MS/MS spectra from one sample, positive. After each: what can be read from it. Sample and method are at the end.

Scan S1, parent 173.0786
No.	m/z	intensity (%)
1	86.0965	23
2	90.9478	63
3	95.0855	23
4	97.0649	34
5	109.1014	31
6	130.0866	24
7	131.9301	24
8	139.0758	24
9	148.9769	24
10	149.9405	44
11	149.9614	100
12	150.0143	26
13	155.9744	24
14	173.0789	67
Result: No annotation. RT 1.8 min.

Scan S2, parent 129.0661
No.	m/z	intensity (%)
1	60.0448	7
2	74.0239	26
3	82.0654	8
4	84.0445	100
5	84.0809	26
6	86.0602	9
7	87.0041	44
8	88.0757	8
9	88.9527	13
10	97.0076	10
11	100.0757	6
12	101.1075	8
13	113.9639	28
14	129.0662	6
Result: Ion formula C5H9N2O2+; adduct and structure open. (p = 0.97). RT 4.0 min.
Chance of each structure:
  30% Glutamine, NC(=O)CCC(N)C(=O)O as [M+H-H2O]+
  3% Pyroglutamic acid amide, NC(=O)C1CCC(=O)N1 as [M+H]+
  67% other
Assigned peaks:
  m/z 129.0662 C5H9N2O2+ (precursor)
  m/z 86.0602 C4H8NO+ (HNCO lost)
  m/z 84.0445 C4H6NO+ (CH3NO lost)
  m/z 74.0239 C2H4NO2+ (C3H5N lost)
  m/z 60.0448 C2H6NO+ (C3H3NO lost)

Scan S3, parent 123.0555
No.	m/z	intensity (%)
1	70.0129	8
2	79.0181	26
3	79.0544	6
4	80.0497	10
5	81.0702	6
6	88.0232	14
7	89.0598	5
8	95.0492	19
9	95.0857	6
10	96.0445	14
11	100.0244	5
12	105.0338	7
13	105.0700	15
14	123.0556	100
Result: [M+H]+ of C6H6N2O; a weak lead is Nicotinamide, NC(=O)c1cccnc1 or something close to it. RT 2.3 min.

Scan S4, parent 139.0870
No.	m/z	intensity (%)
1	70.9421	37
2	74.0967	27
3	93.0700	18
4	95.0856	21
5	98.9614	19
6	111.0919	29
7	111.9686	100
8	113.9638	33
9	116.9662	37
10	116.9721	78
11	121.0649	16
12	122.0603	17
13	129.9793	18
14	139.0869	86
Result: Ion formula probably C7H11N2O+. The call may need more than this one scan. Much of the strong signal is not assigned to this ion. RT 8.8 min.

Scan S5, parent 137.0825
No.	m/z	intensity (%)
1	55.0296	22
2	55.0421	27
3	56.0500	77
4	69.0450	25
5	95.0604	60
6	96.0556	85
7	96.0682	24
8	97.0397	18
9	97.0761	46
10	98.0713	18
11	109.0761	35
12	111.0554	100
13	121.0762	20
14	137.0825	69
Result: Ion formula C6H9N4+; adduct and structure open. (p = 0.96). RT 7.7 min.
Assigned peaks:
  m/z 137.0825 C6H9N4+ (precursor)
  m/z 98.0713 C4H8N3+ (C2HN lost)
  m/z 97.0761 C5H9N2+ (CN2 lost)
  m/z 96.0556 C4H6N3+ (C2H3N lost)
  m/z 95.0604 C5H7N2+ (CH2N2 lost)
  m/z 69.0450 C3H5N2+ (C3H4N2 lost)
  m/z 56.0500 C3H6N+ (C3H3N3 lost)
  m/z 55.0296 C2H3N2+ (C4H6N2 lost)

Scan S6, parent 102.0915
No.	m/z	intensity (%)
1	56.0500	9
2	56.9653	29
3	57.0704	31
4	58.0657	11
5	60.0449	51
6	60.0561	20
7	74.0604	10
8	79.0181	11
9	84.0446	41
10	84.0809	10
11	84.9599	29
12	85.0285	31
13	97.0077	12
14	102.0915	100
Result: Ion formula C5H12NO+; adduct and structure open. RT 10.0 min.

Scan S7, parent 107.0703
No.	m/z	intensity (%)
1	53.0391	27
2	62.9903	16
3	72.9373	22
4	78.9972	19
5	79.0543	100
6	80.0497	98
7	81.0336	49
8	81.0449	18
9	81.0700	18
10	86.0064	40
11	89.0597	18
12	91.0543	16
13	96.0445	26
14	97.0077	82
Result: C4H11O3+; most likely C4H10O3 as [M+H]+. No structure assigned. Much of the strong signal is not assigned to this ion. RT 1.9 min.

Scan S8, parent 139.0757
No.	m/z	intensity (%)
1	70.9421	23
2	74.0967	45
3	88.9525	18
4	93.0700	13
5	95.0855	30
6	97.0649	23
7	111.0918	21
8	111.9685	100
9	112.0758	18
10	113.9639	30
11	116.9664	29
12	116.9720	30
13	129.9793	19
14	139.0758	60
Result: Losses from the precursor: C2H2O to 97.0649, CO2 to 95.0855, CH2O2 to 93.0700. Fragments with one fitting formula: 97.0649 C6H9O+, 95.0855 C7H11+, 93.0700 C7H9+, 74.0967 C4H12N+. RT 2.5 min.

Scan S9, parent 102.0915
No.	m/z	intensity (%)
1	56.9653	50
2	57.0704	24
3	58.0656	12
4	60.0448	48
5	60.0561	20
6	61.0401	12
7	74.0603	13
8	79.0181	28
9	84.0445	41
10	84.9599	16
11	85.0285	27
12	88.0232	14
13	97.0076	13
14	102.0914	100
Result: Ion formula C5H12NO+; adduct and structure open. RT 2.3 min.

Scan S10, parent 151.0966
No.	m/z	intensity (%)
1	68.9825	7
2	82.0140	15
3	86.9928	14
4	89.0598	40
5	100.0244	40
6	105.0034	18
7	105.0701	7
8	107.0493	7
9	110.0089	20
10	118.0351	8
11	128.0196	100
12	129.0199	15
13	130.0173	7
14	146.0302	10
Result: Ion formula C6H15O4+; adduct and structure open. Much of the strong signal is not assigned to this ion. RT 1.7 min.

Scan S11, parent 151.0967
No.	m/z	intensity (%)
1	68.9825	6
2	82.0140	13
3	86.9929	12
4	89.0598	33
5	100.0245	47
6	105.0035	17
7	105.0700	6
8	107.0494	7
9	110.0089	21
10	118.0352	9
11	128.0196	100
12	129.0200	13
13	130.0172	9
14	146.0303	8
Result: Ion formula C6H15O4+; adduct and structure open. Much of the strong signal is not assigned to this ion. RT 9.9 min.

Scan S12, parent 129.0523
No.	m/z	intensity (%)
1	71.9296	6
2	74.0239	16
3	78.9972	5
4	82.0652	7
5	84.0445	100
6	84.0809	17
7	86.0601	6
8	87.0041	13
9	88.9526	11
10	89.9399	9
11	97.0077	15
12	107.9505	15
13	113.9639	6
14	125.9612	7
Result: Fragments with one fitting formula: 84.0445 C4H6NO+, 74.0239 C2H4NO2+. Possible markers: 84.0445 (glutamate or glutamine fragment). RT 9.5 min.

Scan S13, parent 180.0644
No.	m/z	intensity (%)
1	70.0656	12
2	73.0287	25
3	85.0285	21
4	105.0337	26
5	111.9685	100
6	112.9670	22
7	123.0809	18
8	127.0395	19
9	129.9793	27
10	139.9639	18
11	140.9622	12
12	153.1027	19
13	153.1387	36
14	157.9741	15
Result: Losses from the precursor: C2H5NO2 to 105.0337. Fragments with one fitting formula: 127.0395 C6H7O3+, 85.0285 C4H5O2+, 73.0287 C3H5O2+, 70.0656 C4H8N+. RT 9.0 min.

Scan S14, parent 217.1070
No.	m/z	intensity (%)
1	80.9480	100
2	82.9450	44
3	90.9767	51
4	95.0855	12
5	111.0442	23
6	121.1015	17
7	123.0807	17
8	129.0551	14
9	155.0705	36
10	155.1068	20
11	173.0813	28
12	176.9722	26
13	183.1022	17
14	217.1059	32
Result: Ion formula C10H17O5+; adduct and structure open. This scan alone may not settle the call. Much of the strong signal is not assigned to this ion. RT 2.7 min.

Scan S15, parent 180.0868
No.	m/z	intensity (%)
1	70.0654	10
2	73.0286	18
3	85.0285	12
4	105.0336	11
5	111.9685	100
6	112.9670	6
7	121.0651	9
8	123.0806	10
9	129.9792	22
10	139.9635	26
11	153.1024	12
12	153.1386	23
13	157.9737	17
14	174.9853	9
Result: C6H14NO5+; most likely C6H10O5 as [M+NH4]+. No structure assigned. Much of the strong signal is not assigned to this ion. RT 1.3 min.

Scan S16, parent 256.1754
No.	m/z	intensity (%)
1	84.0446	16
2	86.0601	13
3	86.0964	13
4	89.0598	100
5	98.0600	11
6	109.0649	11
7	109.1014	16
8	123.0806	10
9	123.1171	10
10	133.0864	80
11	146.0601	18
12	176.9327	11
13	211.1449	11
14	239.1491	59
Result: Ion formula probably C10H26NO6+. (p = 0.78). RT 2.1 min.
Chance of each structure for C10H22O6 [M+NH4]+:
  30% pentaethylene glycol, OCCOCCOCCOCCOCCO
  70% other
Assigned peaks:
  m/z 239.1491 C10H23O6+ (NH3 lost)
  m/z 133.0864 C6H13O3+ (C4H13NO3 lost)
  m/z 123.1171 C9H15+ (CH11NO6 lost)
  m/z 123.0806 C8H11O+ (C2H15NO5 lost)
  m/z 109.1014 C8H13+ (C2H13NO6 lost)
  m/z 109.0649 C7H9O+ (C3H17NO5 lost)
  m/z 98.0600 C5H8NO+ (C5H18O5 lost)
  m/z 89.0598 C4H9O2+ (C6H17NO4 lost)
  m/z 86.0964 C5H12N+ (C5H14O6 lost)
  m/z 86.0601 C4H8NO+ (C6H18O5 lost)
  m/z 84.0446 C4H6NO+ (C6H20O5 lost)

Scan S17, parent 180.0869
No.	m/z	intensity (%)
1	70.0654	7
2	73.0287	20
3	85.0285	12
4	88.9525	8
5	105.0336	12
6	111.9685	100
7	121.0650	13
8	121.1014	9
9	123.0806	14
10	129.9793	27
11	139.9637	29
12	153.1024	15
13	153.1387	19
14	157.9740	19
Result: C6H14NO5+; most likely C6H10O5 as [M+NH4]+. No structure assigned. Much of the strong signal is not assigned to this ion. RT 1.7 min.

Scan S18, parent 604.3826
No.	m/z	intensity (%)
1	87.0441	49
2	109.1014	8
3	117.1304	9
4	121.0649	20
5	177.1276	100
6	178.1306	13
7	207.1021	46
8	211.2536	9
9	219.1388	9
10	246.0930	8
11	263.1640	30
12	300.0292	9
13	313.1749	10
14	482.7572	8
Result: Likely Cc1cc(CCC(=O)OCCOCCOCCOC(=O)CCc2cc(C)c(O)c(C(C)(C)C)c2)cc(C(C)(C)C)c1O (C34H50O8, [M+NH4]+). Class: Benzene and substituted derivatives. (p = 0.81). RT 7.9 min.
Chance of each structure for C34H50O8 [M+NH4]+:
  81% Cc1cc(CCC(=O)OCCOCCOCCOC(=O)CCc2cc(C)c(O)c(C(C)(C)C)c2)cc(C(C)(C)C)c1O
  19% other
Assigned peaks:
  m/z 263.1640 C16H23O3+ (*CCOC(=O)CCc1cc(C)c(O)c(C(C)(C)C)c1)
  m/z 219.1388 C14H19O2+ (*C(=O)CCc1cc(C)c(O)c(C(C)(C)C)c1)
  m/z 207.1021 C12H15O3+
  m/z 177.1276 C12H17O+ (*Cc1cc(C)c(O)c(C(C)(C)C)c1)
  m/z 121.0649 C8H9O+
  m/z 109.1014 C8H13+
  m/z 87.0441 C4H7O2+

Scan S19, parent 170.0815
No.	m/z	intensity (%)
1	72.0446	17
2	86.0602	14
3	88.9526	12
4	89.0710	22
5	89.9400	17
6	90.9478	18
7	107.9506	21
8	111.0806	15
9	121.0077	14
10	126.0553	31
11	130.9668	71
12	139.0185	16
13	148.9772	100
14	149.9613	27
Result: Fragments with one fitting formula: 126.0553 C6H8NO2+, 111.0806 C7H11O+, 89.0710 C3H9N2O+, 86.0602 C4H8NO+, 72.0446 C3H6NO+. RT 10.0 min.

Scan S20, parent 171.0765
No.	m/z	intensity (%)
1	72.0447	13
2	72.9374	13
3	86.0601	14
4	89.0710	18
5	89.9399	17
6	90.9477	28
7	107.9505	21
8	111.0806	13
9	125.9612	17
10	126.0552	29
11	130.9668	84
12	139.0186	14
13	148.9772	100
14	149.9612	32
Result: Ion formula probably C7H11N2O3+. The call may need more than this one scan. Much of the strong signal is not assigned to this ion. RT 9.3 min.

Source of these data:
Run details: blank or medium control
Repository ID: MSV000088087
